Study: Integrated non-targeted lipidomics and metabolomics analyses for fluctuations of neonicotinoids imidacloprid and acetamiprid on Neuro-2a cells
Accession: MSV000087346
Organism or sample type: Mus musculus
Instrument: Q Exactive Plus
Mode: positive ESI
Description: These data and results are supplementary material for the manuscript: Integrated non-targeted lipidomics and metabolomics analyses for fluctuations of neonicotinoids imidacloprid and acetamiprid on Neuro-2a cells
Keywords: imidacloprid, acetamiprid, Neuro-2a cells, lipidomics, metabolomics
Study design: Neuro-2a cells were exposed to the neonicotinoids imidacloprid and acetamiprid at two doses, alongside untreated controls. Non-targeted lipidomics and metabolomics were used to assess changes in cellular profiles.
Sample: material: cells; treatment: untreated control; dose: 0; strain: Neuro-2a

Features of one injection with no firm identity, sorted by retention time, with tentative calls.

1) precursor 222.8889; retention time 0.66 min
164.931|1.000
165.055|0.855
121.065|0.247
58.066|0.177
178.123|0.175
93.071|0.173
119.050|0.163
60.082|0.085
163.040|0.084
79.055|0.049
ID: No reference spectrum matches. Formula: undetermined.

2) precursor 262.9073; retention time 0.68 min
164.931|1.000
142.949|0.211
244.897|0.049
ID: Reads as inorganic or metal-containing ion. Estimated probability 0.80.

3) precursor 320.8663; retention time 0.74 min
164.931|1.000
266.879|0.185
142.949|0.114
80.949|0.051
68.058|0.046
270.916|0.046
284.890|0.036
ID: Reads as inorganic or metal-containing ion. Estimated probability 0.80.

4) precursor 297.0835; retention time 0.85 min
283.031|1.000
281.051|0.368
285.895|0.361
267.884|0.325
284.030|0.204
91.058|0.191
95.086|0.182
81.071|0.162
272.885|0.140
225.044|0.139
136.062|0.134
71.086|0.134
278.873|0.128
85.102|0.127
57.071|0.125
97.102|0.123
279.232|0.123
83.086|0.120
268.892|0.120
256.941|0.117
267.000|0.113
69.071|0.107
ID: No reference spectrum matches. Formula: undetermined. Low-mass fragments fit 136.062 C5H6N5+, 95.086 C7H11+, 85.102 C6H13+, 83.086 C6H11+, 81.071 C6H9+, 71.086 C5H11+.

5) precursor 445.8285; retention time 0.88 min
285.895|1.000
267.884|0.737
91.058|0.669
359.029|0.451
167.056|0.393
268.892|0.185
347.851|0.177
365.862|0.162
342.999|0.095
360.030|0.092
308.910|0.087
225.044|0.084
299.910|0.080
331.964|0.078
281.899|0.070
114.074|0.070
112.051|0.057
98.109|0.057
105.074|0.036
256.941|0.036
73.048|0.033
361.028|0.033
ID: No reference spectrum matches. Formula: undetermined. Precursor loses HPO3 to 365.862. Low-mass fragments fit 112.051 C4H6N3O+.

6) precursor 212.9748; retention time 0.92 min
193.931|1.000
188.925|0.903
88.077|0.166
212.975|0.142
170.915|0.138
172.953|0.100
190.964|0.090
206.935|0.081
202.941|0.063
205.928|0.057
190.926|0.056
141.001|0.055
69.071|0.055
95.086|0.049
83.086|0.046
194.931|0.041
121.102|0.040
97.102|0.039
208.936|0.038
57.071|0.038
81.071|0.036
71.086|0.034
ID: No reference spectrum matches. Formula: undetermined.

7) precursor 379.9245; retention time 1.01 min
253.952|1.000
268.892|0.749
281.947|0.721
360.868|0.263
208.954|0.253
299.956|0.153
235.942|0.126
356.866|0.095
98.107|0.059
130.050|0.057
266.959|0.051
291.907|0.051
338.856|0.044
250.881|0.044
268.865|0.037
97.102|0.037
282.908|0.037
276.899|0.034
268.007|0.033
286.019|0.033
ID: Reads as inorganic or metal-containing ion. Estimated probability 0.65.

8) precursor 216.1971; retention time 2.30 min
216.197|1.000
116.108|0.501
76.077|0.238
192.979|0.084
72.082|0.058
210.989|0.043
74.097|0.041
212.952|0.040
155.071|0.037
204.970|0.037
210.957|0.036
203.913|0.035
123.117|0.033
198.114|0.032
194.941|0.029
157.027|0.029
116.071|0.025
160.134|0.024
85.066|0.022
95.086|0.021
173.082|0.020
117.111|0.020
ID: Likely formula C12H25NO2 ([M+H]+, ion C12H26NO2+). Estimated probability 0.76.
Peak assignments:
  72.082 C4H10N+
  74.097 C4H12N+
  76.077 C3H10NO+
  85.066 C5H9O+
  95.086 C7H11+
  116.071 C5H10NO2+
  116.108 C6H14NO+
  123.117 C9H15+ loss of C3H11NO2
  160.134 C8H18NO2+ loss of C4H8
  216.197 precursor
Structure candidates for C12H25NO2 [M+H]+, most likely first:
  0.07 1-(3-hydroxypropyl)-2,2,6,6-tetramethylpiperidin-4-ol, CC1(C)CC(O)CC(C)(C)N1CCCO (in silico)
  0.07 1-(2-hydroxypropyl)-2,2,6,6-tetramethylpiperidin-4-ol, CC(O)CN1C(C)(C)CC(O)CC1(C)C
  0.86 something else

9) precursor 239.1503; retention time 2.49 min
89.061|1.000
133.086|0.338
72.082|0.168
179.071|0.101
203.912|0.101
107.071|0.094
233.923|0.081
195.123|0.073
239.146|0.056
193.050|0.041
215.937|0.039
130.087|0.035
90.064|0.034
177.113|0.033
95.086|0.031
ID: Likely formula C10H22O6 ([M+H]+, ion C10H23O6+). Estimated probability 0.76.
Peak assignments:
  89.061 C4H9O2+
  107.071 C4H11O3+
  133.086 C6H13O3+
  195.123 C8H19O5+ loss of C2H4O
Structure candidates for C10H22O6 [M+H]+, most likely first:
  0.44 pentaethylene glycol, OCCOCCOCCOCCOCCO
  0.07 2-[2-[1-[2-(2-hydroxyethoxy)ethoxy]ethoxy]ethoxy]ethanol, CC(OCCOCCO)OCCOCCO
  0.49 something else

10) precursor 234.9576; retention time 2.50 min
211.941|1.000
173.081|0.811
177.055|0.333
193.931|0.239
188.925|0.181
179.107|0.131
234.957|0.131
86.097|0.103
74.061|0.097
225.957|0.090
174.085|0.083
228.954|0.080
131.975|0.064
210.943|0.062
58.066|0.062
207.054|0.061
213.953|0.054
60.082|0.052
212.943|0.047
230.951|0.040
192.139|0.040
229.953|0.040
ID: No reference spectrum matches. Formula: undetermined.

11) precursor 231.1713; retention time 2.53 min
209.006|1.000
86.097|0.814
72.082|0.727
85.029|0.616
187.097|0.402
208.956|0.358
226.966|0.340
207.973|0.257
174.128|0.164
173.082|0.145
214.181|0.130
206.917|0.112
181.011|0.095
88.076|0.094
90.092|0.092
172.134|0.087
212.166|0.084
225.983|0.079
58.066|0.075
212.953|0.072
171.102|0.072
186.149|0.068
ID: The ion is C11H23N2O3+. This scan alone may not settle the call.

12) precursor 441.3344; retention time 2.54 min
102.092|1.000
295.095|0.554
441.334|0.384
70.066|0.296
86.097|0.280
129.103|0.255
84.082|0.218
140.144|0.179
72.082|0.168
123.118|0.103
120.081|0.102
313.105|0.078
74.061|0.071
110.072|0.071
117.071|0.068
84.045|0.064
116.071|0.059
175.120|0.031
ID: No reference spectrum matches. Formula: undetermined. Low-mass fragments fit 140.144 C9H18N+, 129.103 C6H13N2O+, 123.118 C9H15+, 120.081 C8H10N+, 117.071 C9H9+, 116.071 C5H10NO2+, 110.072 C5H8N3+, 102.092 C5H12NO+, 86.097 C5H12N+, 84.082 C5H10N+, 84.045 C4H6NO+, 74.061 C3H8NO+, 72.082 C4H10N+. Possible markers: 86.097 (leucine or isoleucine immonium), 84.082 (lysine or pipecolate immonium).

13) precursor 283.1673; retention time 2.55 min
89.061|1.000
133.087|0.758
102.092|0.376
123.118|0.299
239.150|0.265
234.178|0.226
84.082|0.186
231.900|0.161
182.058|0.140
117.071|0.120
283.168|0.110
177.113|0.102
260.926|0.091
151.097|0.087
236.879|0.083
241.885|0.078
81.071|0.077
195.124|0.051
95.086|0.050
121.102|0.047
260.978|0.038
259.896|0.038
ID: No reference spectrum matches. Formula: undetermined. Low-mass fragments fit 133.087 C6H13O3+, 123.118 C9H15+, 117.071 C9H9+, 102.092 C5H12NO+, 95.086 C7H11+, 89.061 C4H9O2+, 84.082 C5H10N+, 81.071 C6H9+. Possible markers: 133.087 (polyethylene glycol unit), 89.061 (polyethylene glycol unit), 84.082 (lysine or pipecolate immonium).

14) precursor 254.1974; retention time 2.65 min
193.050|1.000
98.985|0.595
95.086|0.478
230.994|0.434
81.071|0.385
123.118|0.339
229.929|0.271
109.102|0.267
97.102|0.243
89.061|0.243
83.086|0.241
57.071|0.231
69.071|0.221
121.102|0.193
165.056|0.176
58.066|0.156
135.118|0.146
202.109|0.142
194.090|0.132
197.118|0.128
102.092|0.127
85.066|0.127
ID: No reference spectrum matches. Formula: undetermined.

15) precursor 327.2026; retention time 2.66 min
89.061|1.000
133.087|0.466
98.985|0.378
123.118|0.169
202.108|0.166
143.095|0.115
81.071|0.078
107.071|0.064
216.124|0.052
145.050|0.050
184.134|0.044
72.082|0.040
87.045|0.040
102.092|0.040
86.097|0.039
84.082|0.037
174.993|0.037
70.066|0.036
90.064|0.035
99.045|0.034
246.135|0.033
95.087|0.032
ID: [M+H]+ of C14H30O8, probably heptaethylene glycol, OCCOCCOCCOCCOCCOCCOCCO. Class: Organooxygen compounds. Estimated probability 0.89.
Peak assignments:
  81.071 C6H9+
  89.061 C4H9O2+
  107.071 C4H11O3+
  123.118 C9H15+
  133.087 C6H13O3+
  145.050 C6H9O4+
Structure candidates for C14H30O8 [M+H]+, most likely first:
  0.89 heptaethylene glycol, OCCOCCOCCOCCOCCOCCOCCO
  0.11 something else

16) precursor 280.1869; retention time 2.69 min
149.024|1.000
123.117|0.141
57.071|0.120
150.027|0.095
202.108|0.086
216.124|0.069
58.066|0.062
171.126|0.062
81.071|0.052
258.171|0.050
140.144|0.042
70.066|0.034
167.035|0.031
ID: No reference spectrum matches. Formula: undetermined. Low-mass fragments fit 81.071 C6H9+.

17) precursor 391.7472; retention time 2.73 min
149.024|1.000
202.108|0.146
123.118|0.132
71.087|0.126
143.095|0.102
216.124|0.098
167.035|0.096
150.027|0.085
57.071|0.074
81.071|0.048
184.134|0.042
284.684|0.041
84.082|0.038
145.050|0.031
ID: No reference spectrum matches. Formula: undetermined. Low-mass fragments fit 123.118 C9H15+, 71.087 C5H11+.

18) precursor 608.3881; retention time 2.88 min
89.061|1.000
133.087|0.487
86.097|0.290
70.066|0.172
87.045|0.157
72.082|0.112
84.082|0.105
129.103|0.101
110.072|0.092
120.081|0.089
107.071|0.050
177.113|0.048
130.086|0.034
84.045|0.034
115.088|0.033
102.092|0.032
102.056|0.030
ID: Best ion formula, uncertain: C26H58NO14+. Estimated probability 0.78.
Peak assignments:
  87.045 C4H7O2+
  89.061 C4H9O2+
  107.071 C4H11O3+
  133.087 C6H13O3+
  177.113 C8H17O4+

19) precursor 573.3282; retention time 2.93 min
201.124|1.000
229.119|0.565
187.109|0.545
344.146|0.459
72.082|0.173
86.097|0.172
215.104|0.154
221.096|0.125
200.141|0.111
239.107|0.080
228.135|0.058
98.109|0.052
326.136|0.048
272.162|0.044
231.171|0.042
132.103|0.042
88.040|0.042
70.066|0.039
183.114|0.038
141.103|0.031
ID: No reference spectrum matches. Formula: undetermined. Low-mass fragments fit 86.097 C5H12N+, 72.082 C4H10N+. Possible markers: 86.097 (leucine or isoleucine immonium).

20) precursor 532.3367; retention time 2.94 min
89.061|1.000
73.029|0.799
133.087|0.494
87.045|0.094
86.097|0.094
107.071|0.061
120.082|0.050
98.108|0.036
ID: Best ion formula, uncertain: C23H50NO12+. Estimated probability 0.59.
Peak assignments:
  73.029 C3H5O2+
  87.045 C4H7O2+
  89.061 C4H9O2+
  107.071 C4H11O3+
  133.087 C6H13O3+
Structure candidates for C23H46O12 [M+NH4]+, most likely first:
  0.18 CCOC(=O)CCOCCOCCOCCOCCOCCOCCOCCOCCOCCO
  0.17 OCCOCCOCCOCCOCCOCCOCCOCCOCCOCCOCC1CO1
  0.04 O=CCCOCCOCCOCCOCCOCCOCCOCCOCCOCCOCCO (in silico)
  0.61 something else

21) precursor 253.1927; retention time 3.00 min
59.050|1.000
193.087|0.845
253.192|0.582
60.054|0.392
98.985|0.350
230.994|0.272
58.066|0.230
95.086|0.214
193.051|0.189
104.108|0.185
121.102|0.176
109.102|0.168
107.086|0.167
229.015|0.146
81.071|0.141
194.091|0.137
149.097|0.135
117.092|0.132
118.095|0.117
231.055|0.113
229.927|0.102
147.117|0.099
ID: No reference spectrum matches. Formula: undetermined. Low-mass fragments fit 149.097 C10H13O+, 121.102 C9H13+, 117.092 C6H13O2+, 109.102 C8H13+, 107.086 C8H11+, 104.108 C5H14NO+, 95.086 C7H11+, 81.071 C6H9+. Possible markers: 104.108 (choline).

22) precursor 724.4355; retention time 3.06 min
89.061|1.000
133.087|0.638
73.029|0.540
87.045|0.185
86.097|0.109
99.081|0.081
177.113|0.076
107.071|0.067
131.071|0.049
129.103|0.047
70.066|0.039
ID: Likely formula C31H62O17 ([M+NH4]+, ion C31H66NO17+). Class: Carboxylic acids and derivatives. Estimated probability 0.79.
Peak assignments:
  73.029 C3H5O2+
  87.045 C4H7O2+
  89.061 C4H9O2+
  99.081 C6H11O+
  107.071 C4H11O3+
  131.071 C6H11O3+
  133.087 C6H13O3+
  177.113 C8H17O4+
Structure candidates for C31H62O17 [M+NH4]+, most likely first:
  0.15 O=C(O)CCOCCOCCOCCOCCOCCOCCOCCOCCOCCOCCOCCOCCOCCOCCO
  0.10 O=COCCOCCOCCOCCOCCOCCOCCOCCOCCOCCOCCOCCOCCOCCOCCO (in silico)
  0.08 COC(=O)COCCOCCOCCOCCOCCOCCOCCOCCOCCOCCOCCOCCOCCOCCO
  0.67 something else
